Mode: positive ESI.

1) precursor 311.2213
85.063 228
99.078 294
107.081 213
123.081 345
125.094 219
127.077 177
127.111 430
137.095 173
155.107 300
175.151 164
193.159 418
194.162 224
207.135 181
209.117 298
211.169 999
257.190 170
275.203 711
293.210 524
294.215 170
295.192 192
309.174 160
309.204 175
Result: Ion formula C18H31O4+; adduct and structure open. A better scan would help confirm this. Elutes at 218 s.

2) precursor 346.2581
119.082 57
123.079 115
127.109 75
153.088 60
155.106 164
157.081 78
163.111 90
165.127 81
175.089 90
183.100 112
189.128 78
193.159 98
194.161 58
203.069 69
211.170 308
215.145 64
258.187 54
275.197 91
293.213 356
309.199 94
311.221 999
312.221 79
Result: Ion formula C18H36NO5+; adduct and structure open. A better scan would help confirm this. Elutes at 218 s.
Annotated peaks: 311.221 C18H31O4+ (loss of H2O + NH3) | 165.127 C11H17O+ (loss of C7H19NO4) | 163.111 C11H15O+ (loss of C7H21NO4) | 155.106 C9H15O2+ (loss of C9H21NO3)

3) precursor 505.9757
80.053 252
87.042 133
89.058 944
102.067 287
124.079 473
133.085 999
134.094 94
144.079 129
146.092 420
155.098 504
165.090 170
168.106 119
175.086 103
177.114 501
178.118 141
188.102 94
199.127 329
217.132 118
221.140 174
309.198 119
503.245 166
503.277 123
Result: By mass alone: 146.092 C5H12N3O2+. Elutes at 220 s.

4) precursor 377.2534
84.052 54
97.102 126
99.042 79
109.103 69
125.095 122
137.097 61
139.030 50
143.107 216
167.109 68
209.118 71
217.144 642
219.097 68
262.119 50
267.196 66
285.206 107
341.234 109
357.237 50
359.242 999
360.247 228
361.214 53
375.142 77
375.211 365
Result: Ion formula probably C19H37O7+. A better scan would help confirm this. Elutes at 230 s.
Annotated peaks: 359.242 C19H35O6+ (loss of H2O) | 285.206 C16H29O4+ (loss of C3H8O3) | 267.196 C16H27O3+ (loss of C3H10O4) | 217.144 C11H21O4+ (loss of C8H16O3) | 143.107 C8H15O2+ | 137.097 C9H13O+ | 125.095 C8H13O+ | 97.102 C7H13+
Structure candidates for C19H36O7 [M+H]+, most likely first: CCCC(CCC)(OCC(O)COC(CCC)(CCC)C(=O)O)C(=O)O, p=0.05 | CC(C)(CCCCOCCCCC(C)(C)C(=O)OCC(O)CO)C(=O)O (in silico), p=0.04 | CCCC(CCC)(OCC(CO)OC(CCC)(CCC)C(=O)O)C(=O)O, p=0.03 | none of these, p=0.88

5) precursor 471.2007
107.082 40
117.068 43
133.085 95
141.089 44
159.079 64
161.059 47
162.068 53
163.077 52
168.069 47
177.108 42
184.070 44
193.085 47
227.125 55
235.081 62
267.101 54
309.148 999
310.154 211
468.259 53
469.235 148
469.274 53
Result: Ion formula probably C26H31O8+. Elutes at 227 s.
Annotated peaks: 309.148 C20H21O3+ (loss of C6H10O5) | 267.101 C17H15O3+ | 235.081 C9H15O7+ | 193.085 C11H13O3+ | 161.059 C10H9O2+

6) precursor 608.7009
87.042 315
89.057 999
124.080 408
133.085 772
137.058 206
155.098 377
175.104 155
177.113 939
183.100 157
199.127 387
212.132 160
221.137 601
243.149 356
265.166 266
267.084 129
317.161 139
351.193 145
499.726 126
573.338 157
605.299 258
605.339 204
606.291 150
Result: Not annotated. Elutes at 228 s.

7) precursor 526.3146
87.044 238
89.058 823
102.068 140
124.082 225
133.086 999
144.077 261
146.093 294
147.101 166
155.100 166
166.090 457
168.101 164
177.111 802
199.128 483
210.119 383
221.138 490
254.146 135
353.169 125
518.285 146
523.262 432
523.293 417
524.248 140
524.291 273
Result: By mass alone: 147.101 C7H15O3+, 133.086 C6H13O3+, 87.044 C4H7O2+. Commonly read as 133.086 (polyethylene glycol unit), though other structures fit. Elutes at 221 s.

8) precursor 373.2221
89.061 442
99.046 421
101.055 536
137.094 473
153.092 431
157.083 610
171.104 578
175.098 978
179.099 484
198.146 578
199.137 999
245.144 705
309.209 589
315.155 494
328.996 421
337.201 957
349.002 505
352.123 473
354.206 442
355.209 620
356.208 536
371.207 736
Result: Ion formula probably C19H33O7+. A better scan would help confirm this. Much of the strong signal is not assigned to this ion. Elutes at 227 s.

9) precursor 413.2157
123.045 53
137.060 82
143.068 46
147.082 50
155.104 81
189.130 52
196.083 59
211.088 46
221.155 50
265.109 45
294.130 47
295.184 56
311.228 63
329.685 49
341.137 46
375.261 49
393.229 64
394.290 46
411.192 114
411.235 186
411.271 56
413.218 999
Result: Ion formula probably C21H33O8+. A better scan would help confirm this. Elutes at 224 s.

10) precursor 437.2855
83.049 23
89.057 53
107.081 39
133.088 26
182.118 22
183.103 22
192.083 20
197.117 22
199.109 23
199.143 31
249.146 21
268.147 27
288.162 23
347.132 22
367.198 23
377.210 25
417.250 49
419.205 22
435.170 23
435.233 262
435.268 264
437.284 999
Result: By mass alone: 107.081 C3H11N2O2+. Elutes at 229 s.

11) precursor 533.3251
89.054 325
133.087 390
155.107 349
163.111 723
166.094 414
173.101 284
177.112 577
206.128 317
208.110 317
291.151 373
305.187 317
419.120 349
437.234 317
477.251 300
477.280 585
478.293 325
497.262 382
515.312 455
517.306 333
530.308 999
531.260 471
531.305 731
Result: Losses from the precursor: H2O to 515.312. By mass alone: 155.107 C9H15O2+. Elutes at 229 s.

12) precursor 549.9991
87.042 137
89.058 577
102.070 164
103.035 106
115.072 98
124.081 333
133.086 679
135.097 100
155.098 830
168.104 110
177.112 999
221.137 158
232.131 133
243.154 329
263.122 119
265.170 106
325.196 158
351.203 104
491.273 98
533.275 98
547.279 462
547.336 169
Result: By mass alone: 133.086 C6H13O3+. Commonly read as 133.086 (polyethylene glycol unit), though other structures fit. Elutes at 224 s.

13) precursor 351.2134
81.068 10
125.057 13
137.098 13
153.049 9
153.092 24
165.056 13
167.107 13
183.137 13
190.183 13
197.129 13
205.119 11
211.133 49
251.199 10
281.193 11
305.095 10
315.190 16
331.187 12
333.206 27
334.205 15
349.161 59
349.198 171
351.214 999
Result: Ion formula probably C18H32NaO5+. A better scan would help confirm this. Elutes at 216 s.

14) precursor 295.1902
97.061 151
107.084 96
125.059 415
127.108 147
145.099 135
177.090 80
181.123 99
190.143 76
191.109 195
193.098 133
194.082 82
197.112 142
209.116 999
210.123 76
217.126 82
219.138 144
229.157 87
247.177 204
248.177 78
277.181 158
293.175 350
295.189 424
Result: Ion formula C17H27O4+; adduct and structure open. Elutes at 219 s.

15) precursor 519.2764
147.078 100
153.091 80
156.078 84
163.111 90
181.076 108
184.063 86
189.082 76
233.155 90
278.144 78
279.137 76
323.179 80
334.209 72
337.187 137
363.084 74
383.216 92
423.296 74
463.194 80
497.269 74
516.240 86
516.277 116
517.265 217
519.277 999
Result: Ion formula probably C23H44NaO11+. Another ion of the same compound would help confirm this. Elutes at 218 s.

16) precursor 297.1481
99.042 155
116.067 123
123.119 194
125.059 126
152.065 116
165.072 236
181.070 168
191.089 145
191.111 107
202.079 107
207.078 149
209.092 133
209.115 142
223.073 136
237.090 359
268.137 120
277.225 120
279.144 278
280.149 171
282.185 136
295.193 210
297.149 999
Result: Ion formula C19H21O3+; adduct and structure open. A better scan would help confirm this. Much of the strong signal is not assigned to this ion. Elutes at 221 s.

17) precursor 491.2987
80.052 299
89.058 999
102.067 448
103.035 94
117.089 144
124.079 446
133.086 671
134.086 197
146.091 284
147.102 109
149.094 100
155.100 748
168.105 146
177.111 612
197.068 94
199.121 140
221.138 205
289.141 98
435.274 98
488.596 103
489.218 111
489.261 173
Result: Ion formula probably C28H43O7+. A better scan would help confirm this. Much of the strong signal is not assigned to this ion. Elutes at 218 s.

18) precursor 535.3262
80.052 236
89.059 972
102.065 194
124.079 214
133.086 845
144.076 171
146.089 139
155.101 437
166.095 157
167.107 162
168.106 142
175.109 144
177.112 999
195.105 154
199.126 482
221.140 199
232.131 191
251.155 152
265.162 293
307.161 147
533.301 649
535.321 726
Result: By mass alone: 144.076 C5H10N3O2+, 133.086 C6H13O3+, 89.059 C4H9O2+. Commonly read as 133.086 (polyethylene glycol unit), 89.059 (polyethylene glycol unit), though other structures fit. Elutes at 223 s.

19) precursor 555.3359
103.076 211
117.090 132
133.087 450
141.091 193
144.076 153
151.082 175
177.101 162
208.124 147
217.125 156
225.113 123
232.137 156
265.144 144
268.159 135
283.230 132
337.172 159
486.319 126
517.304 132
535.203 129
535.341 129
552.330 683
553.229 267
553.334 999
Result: Ion formula probably C26H51O12+. A better scan would help confirm this. Much of the strong signal is not assigned to this ion. Elutes at 229 s.

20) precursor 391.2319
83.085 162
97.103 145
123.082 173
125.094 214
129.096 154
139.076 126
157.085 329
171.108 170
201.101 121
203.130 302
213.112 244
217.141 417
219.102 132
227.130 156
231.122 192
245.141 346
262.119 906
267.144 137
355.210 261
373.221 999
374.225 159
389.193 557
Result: Ion formula probably C19H35O8+. A better scan would help confirm this. Elutes at 224 s.

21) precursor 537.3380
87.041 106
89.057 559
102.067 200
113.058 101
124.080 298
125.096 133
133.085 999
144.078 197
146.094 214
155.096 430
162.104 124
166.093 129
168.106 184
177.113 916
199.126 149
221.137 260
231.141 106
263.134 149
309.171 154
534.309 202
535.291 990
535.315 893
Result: Ion formula probably C27H54O6PS+. A better scan would help confirm this. Elutes at 222 s.

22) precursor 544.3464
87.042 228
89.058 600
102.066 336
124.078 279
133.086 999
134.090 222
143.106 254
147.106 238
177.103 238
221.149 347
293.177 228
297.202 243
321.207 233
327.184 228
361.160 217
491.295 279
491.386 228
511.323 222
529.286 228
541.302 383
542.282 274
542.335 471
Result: Ion formula probably C28H50NO9+. A better scan would help confirm this. Elutes at 229 s.
